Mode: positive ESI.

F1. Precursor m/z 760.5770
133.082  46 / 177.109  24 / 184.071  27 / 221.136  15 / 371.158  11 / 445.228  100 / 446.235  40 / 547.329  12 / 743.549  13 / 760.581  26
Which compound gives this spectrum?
Best ion formula, uncertain: C38H82NO13+. A better scan would help confirm this. Much of the strong signal is not assigned to this ion. Observed at 473 s.

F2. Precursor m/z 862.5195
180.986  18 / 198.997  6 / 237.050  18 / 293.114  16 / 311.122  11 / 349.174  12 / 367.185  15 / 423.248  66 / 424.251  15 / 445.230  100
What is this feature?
Best ion formula, uncertain: C40H82NO14P2+. Another ion of the same compound would help confirm this. (p = 0.74). Observed at 465 s.
Annotated peaks: 293.114 C12H22O6P+; 367.185 C16H32O7P+; 423.248 C20H40O7P+

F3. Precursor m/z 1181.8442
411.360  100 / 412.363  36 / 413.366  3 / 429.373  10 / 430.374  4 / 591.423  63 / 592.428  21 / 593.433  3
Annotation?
Composition C70H117O14+; not identified further. Much of the strong signal is not assigned to this ion. Observed at 495 s.

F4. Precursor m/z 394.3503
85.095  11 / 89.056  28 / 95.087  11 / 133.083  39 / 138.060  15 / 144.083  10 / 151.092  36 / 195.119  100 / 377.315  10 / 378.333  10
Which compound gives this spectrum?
Best ion formula, uncertain: C21H48NO5+. A better scan would help confirm this. Much of the strong signal is not assigned to this ion. Observed at 460 s.

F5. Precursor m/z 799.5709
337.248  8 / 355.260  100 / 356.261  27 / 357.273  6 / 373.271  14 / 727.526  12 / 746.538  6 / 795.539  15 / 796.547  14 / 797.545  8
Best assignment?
[M+H]+ of C48H78O9; a weak lead is CC(CCC(=O)OC1CCC2(C)C(C1)CC(O)C1C2CC(O)C2(C)C(C(C)CCC(=O)O)CCC12)C1CCC2C3C(O)CC4CC(O)CCC4(C)C3CC(O)C12C or something close to it. (p = 0.51). Observed at 462 s.
Annotated peaks: 355.260 C24H35O2+; 373.271 C24H37O3+; 727.526 C48H71O5+
Structure candidates for C48H78O9 [M+H]+, most likely first: CC(CCC(=O)OC1CCC2(C)C(C1)CC(O)C1C2CC(O)C2(C)C(C(C)CCC(=O)O)CCC12)C1CCC2C3C(O)CC4CC(O)CCC4(C)C3CC(O)C12C 0.21; CC(CCC(=O)OC(=O)CCC(C)C1CCC2C3C(O)CC4CC(O)CCC4(C)C3CC(O)C12C)C1CCC2C3C(O)CC4CC(O)CCC4(C)C3CC(O)C12C 0.21; none of these 0.58

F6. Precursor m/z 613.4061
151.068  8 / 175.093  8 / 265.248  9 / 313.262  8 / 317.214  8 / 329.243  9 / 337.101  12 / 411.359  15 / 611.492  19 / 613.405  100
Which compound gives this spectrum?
Best ion formula, uncertain: C35H58NaO7+. A better scan would help confirm this. Observed at 495 s.

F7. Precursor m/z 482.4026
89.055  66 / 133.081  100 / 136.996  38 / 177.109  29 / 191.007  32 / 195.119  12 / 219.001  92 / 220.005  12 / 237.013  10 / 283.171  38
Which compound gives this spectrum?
C25H56NO7+; most likely C25H52O7 as [M+NH4]+. No structure assigned. Much of the strong signal is not assigned to this ion. Observed at 459 s.

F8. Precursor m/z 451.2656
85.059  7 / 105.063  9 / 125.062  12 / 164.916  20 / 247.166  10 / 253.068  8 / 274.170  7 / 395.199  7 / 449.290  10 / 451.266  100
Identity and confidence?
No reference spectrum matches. No confident formula. Observed at 475 s.

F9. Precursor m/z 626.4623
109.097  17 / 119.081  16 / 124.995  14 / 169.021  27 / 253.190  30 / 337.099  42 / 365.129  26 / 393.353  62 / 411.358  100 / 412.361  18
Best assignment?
Best ion formula, uncertain: C35H64NO8+. A better scan would help confirm this. Much of the strong signal is not assigned to this ion. Observed at 492 s.

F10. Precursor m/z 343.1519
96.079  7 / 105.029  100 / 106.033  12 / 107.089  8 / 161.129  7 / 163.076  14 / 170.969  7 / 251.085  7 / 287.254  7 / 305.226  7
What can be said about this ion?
Composition C20H23O5+; not identified further. A better scan would help confirm this. Much of the strong signal is not assigned to this ion. Observed at 459 s.

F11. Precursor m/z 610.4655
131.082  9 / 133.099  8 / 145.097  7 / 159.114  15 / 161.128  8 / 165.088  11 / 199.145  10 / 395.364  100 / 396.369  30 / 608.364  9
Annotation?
Composition C35H64NO7+; not identified further. A better scan would help confirm this. Observed at 481 s.

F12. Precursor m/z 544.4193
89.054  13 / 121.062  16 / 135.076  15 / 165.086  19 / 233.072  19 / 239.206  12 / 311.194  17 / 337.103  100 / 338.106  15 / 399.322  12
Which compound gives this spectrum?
Best ion formula, uncertain: C30H58NO7+. A better scan would help confirm this. Much of the strong signal is not assigned to this ion. Observed at 497 s.

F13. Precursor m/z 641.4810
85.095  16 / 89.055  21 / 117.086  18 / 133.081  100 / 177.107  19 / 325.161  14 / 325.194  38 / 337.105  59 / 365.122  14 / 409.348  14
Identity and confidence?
C33H69O11+; most likely C33H68O11 as [M+H]+. No structure assigned. Much of the strong signal is not assigned to this ion. Observed at 461 s.

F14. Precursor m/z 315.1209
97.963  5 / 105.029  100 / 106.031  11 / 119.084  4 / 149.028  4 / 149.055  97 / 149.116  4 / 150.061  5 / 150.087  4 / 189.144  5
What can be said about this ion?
Composition C18H19O5+; not identified further. A better scan would help confirm this. Much of the strong signal is not assigned to this ion. Observed at 484 s.

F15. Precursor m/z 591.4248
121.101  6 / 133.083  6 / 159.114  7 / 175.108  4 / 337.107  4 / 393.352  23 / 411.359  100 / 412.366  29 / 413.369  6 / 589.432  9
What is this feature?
Best ion formula, uncertain: C35H59O7+. (p = 0.85). Observed at 492 s.
Annotated peaks: 121.101 C9H13+; 393.352 C29H45+; 411.359 C29H47O+
Structure candidates for C35H58O7 [M+H]+, most likely first: CC1(C)CCC2(C)CCC3C(=CCC4C3(C)CCC3C(C)(CO)C(OC5OC(CO)C(O)C(O)C5O)CCC34C)C2C1 0.10; none of these 0.90

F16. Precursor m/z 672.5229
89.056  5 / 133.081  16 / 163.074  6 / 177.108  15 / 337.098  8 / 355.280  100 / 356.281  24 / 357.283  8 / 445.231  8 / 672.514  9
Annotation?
Best ion formula, uncertain: C34H74NO11+. A better scan would help confirm this. Much of the strong signal is not assigned to this ion. Observed at 469 s.

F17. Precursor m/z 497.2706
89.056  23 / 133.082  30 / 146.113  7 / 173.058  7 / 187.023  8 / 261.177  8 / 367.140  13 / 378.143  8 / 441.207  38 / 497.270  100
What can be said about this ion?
Composition C24H42NaO9+; not identified further. Another ion of the same compound would help confirm this. Observed at 478 s.

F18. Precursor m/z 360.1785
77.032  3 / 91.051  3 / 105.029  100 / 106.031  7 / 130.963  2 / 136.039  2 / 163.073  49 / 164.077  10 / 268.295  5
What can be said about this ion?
Best ion formula, uncertain: C20H26NO5+. Another ion of the same compound would help confirm this. Much of the strong signal is not assigned to this ion. Observed at 494 s.

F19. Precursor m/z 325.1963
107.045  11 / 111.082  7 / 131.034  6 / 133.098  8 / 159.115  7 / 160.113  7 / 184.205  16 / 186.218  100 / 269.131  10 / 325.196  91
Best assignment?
Best ion formula, uncertain: C16H30NaO5+. Another ion of the same compound would help confirm this. Much of the strong signal is not assigned to this ion. Observed at 464 s.

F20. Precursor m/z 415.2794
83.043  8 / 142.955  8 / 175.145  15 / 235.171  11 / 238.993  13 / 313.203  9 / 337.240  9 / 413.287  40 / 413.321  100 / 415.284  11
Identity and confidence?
Best ion formula, uncertain: C24H40NaO4+. A better scan would help confirm this. Much of the strong signal is not assigned to this ion. Observed at 475 s.

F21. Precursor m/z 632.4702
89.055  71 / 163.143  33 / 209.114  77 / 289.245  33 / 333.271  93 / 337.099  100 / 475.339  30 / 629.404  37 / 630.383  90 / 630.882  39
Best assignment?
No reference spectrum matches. No confident formula. By mass alone: 163.143 C7H19N2O2+. Observed at 491 s.

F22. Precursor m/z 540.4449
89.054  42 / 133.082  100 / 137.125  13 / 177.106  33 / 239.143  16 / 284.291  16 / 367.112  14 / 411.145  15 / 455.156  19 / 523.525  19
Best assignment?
C28H62NO8+; most likely C28H58O8 as [M+NH4]+. No structure assigned. Much of the strong signal is not assigned to this ion. Observed at 484 s.

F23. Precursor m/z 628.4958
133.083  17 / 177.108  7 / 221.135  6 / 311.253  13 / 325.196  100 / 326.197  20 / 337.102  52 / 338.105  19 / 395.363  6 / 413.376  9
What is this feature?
Best ion formula, uncertain: C32H70NO10+. Observed at 469 s.

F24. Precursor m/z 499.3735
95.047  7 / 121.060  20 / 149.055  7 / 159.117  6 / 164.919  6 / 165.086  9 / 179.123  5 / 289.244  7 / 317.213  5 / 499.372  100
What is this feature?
Best ion formula, uncertain: C30H52NaO4+. A better scan would help confirm this. Observed at 497 s.

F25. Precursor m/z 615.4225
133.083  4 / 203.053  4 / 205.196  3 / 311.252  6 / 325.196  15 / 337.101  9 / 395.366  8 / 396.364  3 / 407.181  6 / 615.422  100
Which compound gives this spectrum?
Best ion formula, uncertain: C35H60NaO7+. A better scan would help confirm this. Observed at 480 s.

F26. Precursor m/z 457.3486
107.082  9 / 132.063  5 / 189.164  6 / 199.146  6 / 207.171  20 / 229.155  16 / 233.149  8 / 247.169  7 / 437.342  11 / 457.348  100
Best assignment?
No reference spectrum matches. No confident formula. Losses from the precursor: HF to 437.342. Observed at 476 s.

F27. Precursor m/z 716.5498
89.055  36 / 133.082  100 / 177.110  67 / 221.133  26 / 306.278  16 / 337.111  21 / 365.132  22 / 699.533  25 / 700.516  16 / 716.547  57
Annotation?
Best ion formula, uncertain: C36H78NO12+. Observed at 472 s.

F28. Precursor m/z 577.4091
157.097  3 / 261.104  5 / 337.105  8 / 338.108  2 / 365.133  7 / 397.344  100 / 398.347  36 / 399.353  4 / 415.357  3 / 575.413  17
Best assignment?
Best ion formula, uncertain: C34H57O7+. A better scan would help confirm this. (p = 0.70). Observed at 477 s.
Annotated peaks: 397.344 C28H45O+
Structure candidates for C34H56O7 [M+H]+, most likely first: CC(C)C(C)CCC(C)C1CCC2C3CC=C4CC(OC5OC(CO)C(O)C(O)C5O)CCC4(C)C3C(=O)CC12C 0.11; CC1CCC2(CC3CC4C5CCC6CC(OC7OC(CO)C(O)C(O)C7O)CCC6(C)C5CCC4(C)C3C2C)OC1 0.07; none of these 0.82

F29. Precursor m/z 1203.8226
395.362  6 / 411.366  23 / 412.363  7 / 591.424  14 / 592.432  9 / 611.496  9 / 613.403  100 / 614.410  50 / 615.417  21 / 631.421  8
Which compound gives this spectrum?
Composition C70H116NaO14+; not identified further. Another ion of the same compound would help confirm this. Much of the strong signal is not assigned to this ion. Observed at 496 s.

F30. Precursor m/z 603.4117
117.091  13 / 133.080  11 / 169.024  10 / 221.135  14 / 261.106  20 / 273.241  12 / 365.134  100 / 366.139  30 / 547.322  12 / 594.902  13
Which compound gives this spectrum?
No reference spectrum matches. No confident formula. By mass alone: 169.024 C6H5N2O4+, 117.091 C6H13O2+. Observed at 489 s.

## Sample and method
Species: Homo sapiens
Instrument: maXis
Study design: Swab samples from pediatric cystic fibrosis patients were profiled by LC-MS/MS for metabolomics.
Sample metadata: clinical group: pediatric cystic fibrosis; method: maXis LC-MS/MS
Title: Pediatric CF samples
Keywords: Cystic fibrosis, pediatric
Repository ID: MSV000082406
